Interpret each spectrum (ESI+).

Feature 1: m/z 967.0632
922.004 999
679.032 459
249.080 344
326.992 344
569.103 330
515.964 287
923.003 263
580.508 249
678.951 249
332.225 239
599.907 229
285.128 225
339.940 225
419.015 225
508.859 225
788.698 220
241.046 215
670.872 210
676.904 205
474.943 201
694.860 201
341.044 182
Mass differences fit C2H7N to 922.004. No confident formula. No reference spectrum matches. Elutes at 1.1 min.

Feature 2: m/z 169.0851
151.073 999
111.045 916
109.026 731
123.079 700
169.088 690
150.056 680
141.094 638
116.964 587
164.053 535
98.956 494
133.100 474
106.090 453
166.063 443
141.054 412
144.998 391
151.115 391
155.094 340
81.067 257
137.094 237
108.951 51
Likely formula C9H12O3 ([M+H]+, ion C9H13O3+). Elutes at 1.9 min.

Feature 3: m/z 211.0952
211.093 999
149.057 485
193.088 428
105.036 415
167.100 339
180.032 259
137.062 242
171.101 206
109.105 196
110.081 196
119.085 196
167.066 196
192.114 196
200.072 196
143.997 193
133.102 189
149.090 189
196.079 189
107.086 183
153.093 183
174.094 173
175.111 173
By mass alone: 133.102 C10H13+, 107.086 C8H11+. No confident formula. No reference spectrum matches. Elutes at 3.6 min.

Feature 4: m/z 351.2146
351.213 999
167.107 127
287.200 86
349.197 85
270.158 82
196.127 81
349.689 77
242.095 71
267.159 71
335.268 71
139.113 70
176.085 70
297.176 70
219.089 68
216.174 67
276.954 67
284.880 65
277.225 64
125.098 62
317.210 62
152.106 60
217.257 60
Ion formula probably C20H31O5+. Elutes at 4.6 min.

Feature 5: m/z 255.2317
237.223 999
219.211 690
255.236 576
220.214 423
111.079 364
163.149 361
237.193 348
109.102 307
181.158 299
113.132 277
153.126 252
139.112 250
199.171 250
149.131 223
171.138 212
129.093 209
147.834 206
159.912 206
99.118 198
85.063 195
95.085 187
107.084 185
Mass differences fit 2 H2O to 219.211. By mass alone: 171.138 C10H19O2+, 139.112 C9H15O+, 113.132 C8H17+, 109.102 C8H13+, 95.085 C7H11+. No confident formula. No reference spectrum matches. Elutes at 5.9 min.

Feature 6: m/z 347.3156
151.097 999 C6H15O4+ loss of C14H28
89.059 480
133.084 385
347.317 353 C20H43O4+ precursor
152.099 122
151.127 118
139.160 100
193.121 100
125.083 97
92.078 95
317.129 95
271.044 93
285.275 93
289.140 93
315.682 93
85.101 92 C6H13+
91.088 92
86.102 88
88.925 85
141.160 83
205.003 83
313.690 82
Likely formula C20H42O4 ([M+H]+, ion C20H43O4+). (p = 0.82). Elutes at 7.6 min.
Candidates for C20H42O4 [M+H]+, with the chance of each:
2-[2-(2-tetradecoxyethoxy)ethoxy]ethanol, CCCCCCCCCCCCCCOCCOCCOCCO (39%)
1-[2-[2-(2-hexoxyethoxy)ethoxy]ethoxy]octane, CCCCCCCCOCCOCCOCCOCCCCCC (4%)
2-[2-(2-tetradecan-5-yloxyethoxy)ethoxy]ethanol, CCCCCCCCCC(CCCC)OCCOCCOCCO (3%)
not listed (54%)

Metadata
Organism: Homo sapiens
MS platform: maXis
Method: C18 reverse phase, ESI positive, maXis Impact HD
Material: swab of phone front
Extract: ethanol-water (1:1)
Project: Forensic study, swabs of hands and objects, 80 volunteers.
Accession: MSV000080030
